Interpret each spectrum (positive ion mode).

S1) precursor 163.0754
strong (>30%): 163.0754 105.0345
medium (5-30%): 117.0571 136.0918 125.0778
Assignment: C10H11O2+; most likely C10H10O2 as [M+H]+. No structure assigned. It comes off at 437 s.
Candidates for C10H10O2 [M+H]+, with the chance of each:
- Allyl benzoate, C=CCOC(=O)c1ccccc1 (34%)
- Benzoylacetone, CC(=O)CC(=O)c1ccccc1 (11%)
- 1-(7-methoxycyclohepta-1,3,4,6-tetraen-1-yl)ethanone, COC1=CC=C=CC=C1C(C)=O (7%)
- none of these (48%)
Peak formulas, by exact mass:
- 105.0345: C7H5O+ (loss of C3H6O)
- 163.0754: C10H11O2+ precursor

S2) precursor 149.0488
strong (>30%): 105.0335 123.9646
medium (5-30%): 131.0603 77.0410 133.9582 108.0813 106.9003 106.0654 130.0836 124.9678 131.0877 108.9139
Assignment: Not annotated. It comes off at 438 s.

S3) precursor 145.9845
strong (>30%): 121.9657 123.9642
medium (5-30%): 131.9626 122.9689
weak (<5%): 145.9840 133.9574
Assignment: Likely inorganic or metal-containing ion. It comes off at 439 s.

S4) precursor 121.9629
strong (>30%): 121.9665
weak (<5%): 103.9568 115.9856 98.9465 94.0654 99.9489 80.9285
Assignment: Likely inorganic or metal-containing ion. It comes off at 446 s.

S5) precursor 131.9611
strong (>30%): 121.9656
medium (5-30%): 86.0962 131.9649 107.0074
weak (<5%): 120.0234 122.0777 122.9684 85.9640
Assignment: Likely inorganic or metal-containing ion. It comes off at 472 s.

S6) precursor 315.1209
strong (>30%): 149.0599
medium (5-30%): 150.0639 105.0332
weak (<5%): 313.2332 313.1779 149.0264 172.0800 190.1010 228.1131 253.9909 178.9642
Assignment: [M+H]+ of C18H18O5; best candidate, uncertain: Diethylene glycol dibenzoate, O=C(OCCOCCOC(=O)c1ccccc1)c1ccccc1. A better scan would help confirm this. It comes off at 493 s.
Candidates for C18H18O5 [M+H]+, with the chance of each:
- Diethylene glycol dibenzoate, O=C(OCCOCCOC(=O)c1ccccc1)c1ccccc1 (67%)
- none of these (33%)
Peak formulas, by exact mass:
- 105.0332: C7H5O+
- 149.0599: C9H9O2+

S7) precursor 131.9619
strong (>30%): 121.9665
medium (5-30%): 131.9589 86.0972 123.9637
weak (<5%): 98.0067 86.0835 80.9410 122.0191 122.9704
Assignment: Likely inorganic or metal-containing ion. It comes off at 504 s.

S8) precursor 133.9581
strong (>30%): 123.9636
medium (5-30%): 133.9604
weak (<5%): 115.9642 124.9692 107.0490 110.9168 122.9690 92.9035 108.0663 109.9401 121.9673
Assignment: Likely inorganic or metal-containing ion. It comes off at 521 s.

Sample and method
Acquired on: impact
This injection: method: C18 reverse phase, ESI positive, Maxis Impact HD; run type: standard
Data set: Malawi Legume Study
Repository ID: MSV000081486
